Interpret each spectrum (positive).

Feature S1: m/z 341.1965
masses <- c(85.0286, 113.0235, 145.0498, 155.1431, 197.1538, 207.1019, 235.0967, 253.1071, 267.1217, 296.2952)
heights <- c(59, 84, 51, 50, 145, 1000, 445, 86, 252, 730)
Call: Composition C18H29O6+; not identified further. This scan alone may not settle the call. Retention 9.8 min.

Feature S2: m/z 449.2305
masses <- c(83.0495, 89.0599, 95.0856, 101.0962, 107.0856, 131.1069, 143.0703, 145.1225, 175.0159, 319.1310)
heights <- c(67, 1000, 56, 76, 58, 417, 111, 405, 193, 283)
assignment <- c("C5H7O+", "C4H9O2+", "C7H11+", "C6H13O+", "C8H11+", "C7H15O2+", "C7H11O3+", "C8H17O2+", "C6H8O4P+", "C14H24O6P+ (C7H14O2 lost)")
Call: C21H38O8P+; most likely C21H37O8P as [M+H]+. No structure assigned. (p = 0.86). Retention 9.8 min.
Candidates for C21H37O8P [M+H]+, with the chance of each: 0.21 CCCCOCCOCCOP(=O)(OCCOCCOCCC)Oc1ccccc1 (in silico) | 0.79 none of these

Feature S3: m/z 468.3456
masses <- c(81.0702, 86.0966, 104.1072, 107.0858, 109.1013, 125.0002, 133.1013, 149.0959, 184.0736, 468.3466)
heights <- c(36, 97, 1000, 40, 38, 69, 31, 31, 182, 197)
assignment <- c(NA, "C5H12N+", "C5H14NO+", "C8H11+", NA, "C2H6O4P+", NA, NA, "C5H15NO4P+", "C23H51NO6P+ precursor")
Call: Probably LPC O-15:0, C23H50NO6P, as [M+H]+. (p = 0.72). Retention 9.9 min.

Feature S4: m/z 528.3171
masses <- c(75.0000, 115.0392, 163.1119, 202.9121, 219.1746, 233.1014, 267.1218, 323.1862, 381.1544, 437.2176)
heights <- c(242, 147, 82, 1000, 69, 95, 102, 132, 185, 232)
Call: C27H46NO9+; most likely C27H42O9 as [M+NH4]+. No structure assigned. Some main peaks are unassigned, so the spectrum may be mixed. Retention 9.9 min.

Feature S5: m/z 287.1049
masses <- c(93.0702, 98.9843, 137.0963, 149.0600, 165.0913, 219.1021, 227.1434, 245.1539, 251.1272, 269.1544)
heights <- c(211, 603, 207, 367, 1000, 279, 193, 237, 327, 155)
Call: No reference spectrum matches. Ranked ion formulas (unconfirmed): C13H20O5P+ (score 0.21, explains 69%). Neutral losses: HCl to 251.1272. By mass alone: 165.0913 C10H13O2+, 137.0963 C9H13O+, 93.0702 C7H9+. Retention 9.9 min.

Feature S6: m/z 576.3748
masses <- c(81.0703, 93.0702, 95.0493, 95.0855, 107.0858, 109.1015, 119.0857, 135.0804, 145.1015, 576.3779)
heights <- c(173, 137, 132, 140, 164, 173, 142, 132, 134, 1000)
assignment <- c("C6H9+", "C7H9+", "C6H7O+", "C7H11+", "C8H11+", "C8H13+", "C9H11+", "C9H11O+", "C11H13+", "C29H54NO10+ precursor")
Call: Tentative composition C29H54NO10+. (p = 0.54). Retention 9.9 min.

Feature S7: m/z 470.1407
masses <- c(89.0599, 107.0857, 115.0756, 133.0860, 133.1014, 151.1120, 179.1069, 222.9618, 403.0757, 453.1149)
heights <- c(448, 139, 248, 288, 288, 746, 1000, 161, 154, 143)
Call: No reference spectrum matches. Ranked ion formulas (unconfirmed): C19H24N3O11+ (score 0.89, explains 91%). If right, neutral C19H23N3O11, [M+H]+. Assuming C19H24N3O11+: peaks explained: 453.1149 C19H21N2O11+, 179.1069 C11H15O2+, 151.1120 C10H15O+, 133.1014 C10H13+, 133.0860 C6H13O3+, 115.0756 C6H11O2+, 107.0857 C8H11+, 89.0599 C4H9O2+. Neutral losses: NH3 to 453.1149. Retention 9.9 min.

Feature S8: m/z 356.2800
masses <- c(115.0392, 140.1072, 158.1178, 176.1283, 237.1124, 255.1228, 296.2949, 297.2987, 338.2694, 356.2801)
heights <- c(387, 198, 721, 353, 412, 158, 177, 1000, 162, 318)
assignment <- c("C5H7O3+", NA, "C8H16NO2+ (C12H22O2 lost)", "C8H18NO3+ (C12H20O lost)", NA, NA, NA, NA, "C20H36NO3+ (H2O lost)", "C20H38NO4+ precursor")
Call: Tentative composition C20H38NO4+. (p = 0.84). Retention 9.8 min.

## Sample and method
Source given for the study: Ocean Environmental Samples
MS platform: Q Exactive
This injection: method: Q Exactive LC-MS
Dataset: 220420 PlumesBlooms EnvMetabOrbi
Keywords: Ocean
